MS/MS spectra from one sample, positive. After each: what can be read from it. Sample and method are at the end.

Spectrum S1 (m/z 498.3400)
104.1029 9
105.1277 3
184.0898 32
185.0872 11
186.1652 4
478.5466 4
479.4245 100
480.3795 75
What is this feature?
Best ion formula, uncertain: C27H48NO7+. This scan alone may not settle the call. Much of the strong signal is not assigned to this ion. RT = 455 s

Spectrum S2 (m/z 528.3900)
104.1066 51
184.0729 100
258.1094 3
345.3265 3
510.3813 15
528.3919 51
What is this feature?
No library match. Tentative formulas, best first: C28H55N3O4P+, score 0.15. Neutral losses: H2O to 510.3813. Small ions: 104.1066 C5H14NO+. RT = 473 s

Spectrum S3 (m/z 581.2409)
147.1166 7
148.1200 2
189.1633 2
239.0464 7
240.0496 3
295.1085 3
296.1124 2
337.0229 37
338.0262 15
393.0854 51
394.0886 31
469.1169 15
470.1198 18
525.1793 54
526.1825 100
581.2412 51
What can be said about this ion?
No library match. No confident formula. Neutral losses: C4H8 to 525.1793. Small ions: 147.1166 C11H15+. RT = 478 s

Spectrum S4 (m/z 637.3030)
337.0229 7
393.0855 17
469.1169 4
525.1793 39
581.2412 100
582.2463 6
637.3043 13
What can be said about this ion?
Best ion formula, uncertain: C33H51O8P2+. Another ion of the same compound would help confirm this. RT = 474 s.
Annotated peaks: m/z 337.0229 C11H15O8P2+; m/z 393.0855 C15H23O8P2+; m/z 469.1169 C21H27O8P2+; m/z 525.1793 C25H35O8P2+; m/z 581.2412 C29H43O8P2+; m/z 637.3043 C33H51O8P2+ (precursor)

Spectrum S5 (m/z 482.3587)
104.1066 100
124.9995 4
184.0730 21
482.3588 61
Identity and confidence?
Probably LPC O-16:0, C24H52NO6P, as [M+H]+. RT = 495 s.
Annotated peaks: m/z 104.1066 C5H14NO+; m/z 124.9995 C2H6O4P+; m/z 184.0730 C5H15NO4P+; m/z 482.3588 C24H53NO6P+ (precursor)

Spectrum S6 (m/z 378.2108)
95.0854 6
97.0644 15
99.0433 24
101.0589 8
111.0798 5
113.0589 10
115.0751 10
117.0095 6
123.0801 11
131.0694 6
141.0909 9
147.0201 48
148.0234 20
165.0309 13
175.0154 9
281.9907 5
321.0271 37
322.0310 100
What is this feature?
Best ion formula, uncertain: C17H32NO8+. This spectrum alone may not be enough to confirm it. RT = 447 s

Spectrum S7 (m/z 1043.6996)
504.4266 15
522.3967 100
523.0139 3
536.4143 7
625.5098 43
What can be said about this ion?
The ion is C52H105N2O14P2+. This scan alone may not settle the call. Much of the strong signal is not assigned to this ion. RT = 470 s

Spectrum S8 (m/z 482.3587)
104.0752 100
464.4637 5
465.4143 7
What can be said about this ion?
The ion is C24H53NO6P+. This scan alone may not settle the call. RT = 496 s

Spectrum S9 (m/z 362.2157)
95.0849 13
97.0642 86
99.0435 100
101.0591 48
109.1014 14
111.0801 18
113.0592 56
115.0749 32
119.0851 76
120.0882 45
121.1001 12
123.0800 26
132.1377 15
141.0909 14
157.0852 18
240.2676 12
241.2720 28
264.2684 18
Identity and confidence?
Likely formula C17H28O7 ([M+NH4]+, ion C17H32NO7+). RT = 491 s.
Annotated peaks: m/z 95.0849 C7H11+; m/z 97.0642 C6H9O+; m/z 99.0435 C5H7O2+; m/z 101.0591 C5H9O2+; m/z 109.1014 C8H13+; m/z 111.0801 C7H11O+; m/z 113.0592 C6H9O2+; m/z 115.0749 C6H11O2+; m/z 119.0851 C9H11+; m/z 121.1001 C9H13+; m/z 123.0800 C8H11O+; m/z 141.0909 C8H13O2+; m/z 157.0852 C8H13O3+

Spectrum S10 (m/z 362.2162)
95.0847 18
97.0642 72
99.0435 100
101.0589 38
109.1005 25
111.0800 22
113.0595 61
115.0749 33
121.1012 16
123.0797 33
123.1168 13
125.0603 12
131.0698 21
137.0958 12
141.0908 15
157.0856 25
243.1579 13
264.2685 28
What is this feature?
Likely formula C17H28O7 ([M+NH4]+, ion C17H32NO7+). RT = 444 s.
Annotated peaks: m/z 95.0847 C7H11+; m/z 97.0642 C6H9O+; m/z 99.0435 C5H7O2+; m/z 101.0589 C5H9O2+; m/z 109.1005 C8H13+; m/z 111.0800 C7H11O+; m/z 113.0595 C6H9O2+; m/z 115.0749 C6H11O2+; m/z 121.1012 C9H13+; m/z 123.0797 C8H11O+; m/z 123.1168 C9H15+; m/z 125.0603 C7H9O2+; m/z 131.0698 C6H11O3+; m/z 137.0958 C9H13O+; m/z 141.0908 C8H13O2+; m/z 157.0856 C8H13O3+; m/z 243.1579 C13H23O4+

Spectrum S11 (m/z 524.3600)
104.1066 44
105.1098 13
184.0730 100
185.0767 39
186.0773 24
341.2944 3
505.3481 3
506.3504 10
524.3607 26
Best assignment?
The ion is C26H53NO7P+. Class: Glycerophospholipids. The selected precursor is its M+2 isotope peak. RT = 466 s

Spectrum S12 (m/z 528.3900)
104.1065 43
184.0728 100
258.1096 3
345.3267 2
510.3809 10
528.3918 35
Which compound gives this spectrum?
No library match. Tentative formulas, best first: C28H55N3O4P+, score 0.16. Small ions: 104.1065 C5H14NO+. RT = 464 s

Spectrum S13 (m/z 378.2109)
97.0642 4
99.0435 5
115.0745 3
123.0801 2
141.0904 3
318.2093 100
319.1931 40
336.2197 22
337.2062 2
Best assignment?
Best ion formula, uncertain: C17H32NO8+. This spectrum alone may not be enough to confirm it. RT = 500 s

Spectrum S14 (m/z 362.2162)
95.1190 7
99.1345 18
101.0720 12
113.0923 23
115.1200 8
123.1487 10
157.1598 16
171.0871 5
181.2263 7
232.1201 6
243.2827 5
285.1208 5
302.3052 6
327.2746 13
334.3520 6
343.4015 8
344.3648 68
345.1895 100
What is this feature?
The ion is C17H32NO7+. This scan alone may not settle the call. RT = 445 s

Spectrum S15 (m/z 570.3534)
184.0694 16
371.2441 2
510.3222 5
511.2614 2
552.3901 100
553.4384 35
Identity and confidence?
The ion is C30H53NO7P+. This scan alone may not settle the call. Much of the strong signal is not assigned to this ion. RT = 440 s

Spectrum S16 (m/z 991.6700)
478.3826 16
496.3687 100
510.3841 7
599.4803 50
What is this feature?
Best ion formula, uncertain: C48H101N2O14P2+. This scan alone may not settle the call. RT = 462 s.
Annotated peaks: m/z 599.4803 C35H68O5P+

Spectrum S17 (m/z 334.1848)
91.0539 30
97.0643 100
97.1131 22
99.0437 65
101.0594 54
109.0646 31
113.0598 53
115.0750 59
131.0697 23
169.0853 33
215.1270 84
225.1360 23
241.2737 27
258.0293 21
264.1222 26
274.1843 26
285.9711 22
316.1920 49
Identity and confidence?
The ion is C15H28NO7+. This scan alone may not settle the call. RT = 445 s.
Annotated peaks: m/z 91.0539 C7H7+; m/z 97.0643 C6H9O+; m/z 99.0437 C5H7O2+; m/z 101.0594 C5H9O2+; m/z 109.0646 C7H9O+; m/z 113.0598 C6H9O2+; m/z 115.0750 C6H11O2+; m/z 131.0697 C6H11O3+; m/z 169.0853 C9H13O3+; m/z 215.1270 C11H19O4+; m/z 225.1360 C12H19NO3+•; m/z 264.1222 C14H18NO4+

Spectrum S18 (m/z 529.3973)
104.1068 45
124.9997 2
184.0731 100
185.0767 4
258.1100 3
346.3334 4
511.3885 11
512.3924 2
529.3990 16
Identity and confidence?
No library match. No confident formula. Neutral losses: H2O to 511.3885. Small ions: 104.1068 C5H14NO+. RT = 462 s

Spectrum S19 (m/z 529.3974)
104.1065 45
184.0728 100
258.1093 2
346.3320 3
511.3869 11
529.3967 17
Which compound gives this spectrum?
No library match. Tentative formulas, best first: C32H53N2O4+, score 0.82; C25H58N2O7P+, score 0.15. Top candidate: [M+H]+ of C32H52N2O4. Under C32H53N2O4+: peaks explained: 511.3869 C32H51N2O3+, 104.1065 C5H14NO+. Neutral losses: H2O to 511.3869. RT = 483 s

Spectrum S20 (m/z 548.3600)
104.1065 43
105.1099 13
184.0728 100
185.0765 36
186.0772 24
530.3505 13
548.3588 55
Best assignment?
Tentatively the lipid LPC 20:3 (C28H52NO7P, [M+H]+). The selected precursor is its M+2 isotope peak. RT = 441 s

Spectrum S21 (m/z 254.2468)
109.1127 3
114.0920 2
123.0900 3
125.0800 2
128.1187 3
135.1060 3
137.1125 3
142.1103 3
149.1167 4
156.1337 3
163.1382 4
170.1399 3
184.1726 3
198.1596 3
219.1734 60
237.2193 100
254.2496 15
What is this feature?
Best ion formula, uncertain: C16H32NO+. RT = 475 s

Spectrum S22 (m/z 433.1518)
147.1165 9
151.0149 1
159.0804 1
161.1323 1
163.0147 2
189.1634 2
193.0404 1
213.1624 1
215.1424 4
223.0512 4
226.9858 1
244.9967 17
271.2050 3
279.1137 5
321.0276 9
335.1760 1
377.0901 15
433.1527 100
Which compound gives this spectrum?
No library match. Tentative formulas, best first: C24H27NaO4P+, score 0.15. Neutral losses: C4H8 to 377.0901. Small ions: 161.1323 C12H17+, 147.1165 C11H15+. RT = 459 s

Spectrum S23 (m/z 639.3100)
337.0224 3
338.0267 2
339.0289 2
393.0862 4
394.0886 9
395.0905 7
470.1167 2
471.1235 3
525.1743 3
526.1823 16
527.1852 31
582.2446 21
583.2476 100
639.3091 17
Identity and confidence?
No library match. Tentative formulas, best first: C31H47N2O12+, score 0.10. Neutral losses: C4H8 to 583.2476. RT = 488 s

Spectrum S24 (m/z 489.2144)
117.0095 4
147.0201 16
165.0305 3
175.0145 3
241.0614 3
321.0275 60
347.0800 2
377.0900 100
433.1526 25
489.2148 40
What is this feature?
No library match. Tentative formulas, best first: C28H35NaO4P+, score 0.21. Neutral losses: C4H8 to 433.1526. RT = 450 s

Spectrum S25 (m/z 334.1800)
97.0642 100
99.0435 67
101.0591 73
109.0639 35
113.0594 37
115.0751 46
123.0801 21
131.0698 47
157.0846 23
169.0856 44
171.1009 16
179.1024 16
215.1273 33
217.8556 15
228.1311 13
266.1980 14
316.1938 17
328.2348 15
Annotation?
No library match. Tentative formulas, best first: C22H24NO2+, score 0.14. Small ions: 171.1009 C9H15O3+, 131.0698 C6H11O3+, 123.0801 C8H11O+, 115.0751 C6H11O2+, 113.0594 C6H9O2+, 99.0435 C5H7O2+, 97.0642 C6H9O+. RT = 491 s

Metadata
Species: Homo sapiens
Instrument: LTQ Velos ETD
Method: LC-MS/MS lipidomics positive mode
Clinical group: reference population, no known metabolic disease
Material: blood plasma
Project: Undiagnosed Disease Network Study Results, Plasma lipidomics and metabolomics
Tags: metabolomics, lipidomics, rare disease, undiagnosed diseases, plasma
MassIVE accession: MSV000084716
